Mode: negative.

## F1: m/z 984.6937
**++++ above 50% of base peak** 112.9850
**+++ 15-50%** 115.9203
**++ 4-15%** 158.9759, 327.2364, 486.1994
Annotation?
Best ion formula, uncertain: C52H100NNaO12P-. This ion alone may not settle the call. Confidence 0.63. RT = 14.7 min Collision energy 25.
Peak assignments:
  112.9850 C2H2NaO4-

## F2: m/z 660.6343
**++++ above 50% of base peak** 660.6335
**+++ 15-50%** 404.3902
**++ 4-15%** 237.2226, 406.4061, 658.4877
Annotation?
Likely the lipid Cer 43:2;O2 (C43H83NO3, [M-H]-). A better scan would help confirm this. Confidence 0.76. RT = 14.6 min Collision energy 25.
Peak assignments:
  660.6335 precursor
  406.4061 C27H52NO-
  404.3902 C27H50NO-
  237.2226 C16H29O-

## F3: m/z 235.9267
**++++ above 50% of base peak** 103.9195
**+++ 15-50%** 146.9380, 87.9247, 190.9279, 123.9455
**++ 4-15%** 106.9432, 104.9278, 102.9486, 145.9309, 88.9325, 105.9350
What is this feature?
Reads as inorganic or metal-containing ion. Confidence 0.80. RT = 14.7 min Collision energy 25.

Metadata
Organism: Homo sapiens
Instrument: ABI Sciex 6600 TripleTOF
Study design: Untargeted metabolomics of wild-type and circLARP2-deficient (CRISPR knockout) PLC hepatocellular carcinoma cells. The study asks how loss of this circular RNA changes cellular metabolism and lipid content.
Genotype: circLARP2 knockout
Material: Cultured cells
Strain: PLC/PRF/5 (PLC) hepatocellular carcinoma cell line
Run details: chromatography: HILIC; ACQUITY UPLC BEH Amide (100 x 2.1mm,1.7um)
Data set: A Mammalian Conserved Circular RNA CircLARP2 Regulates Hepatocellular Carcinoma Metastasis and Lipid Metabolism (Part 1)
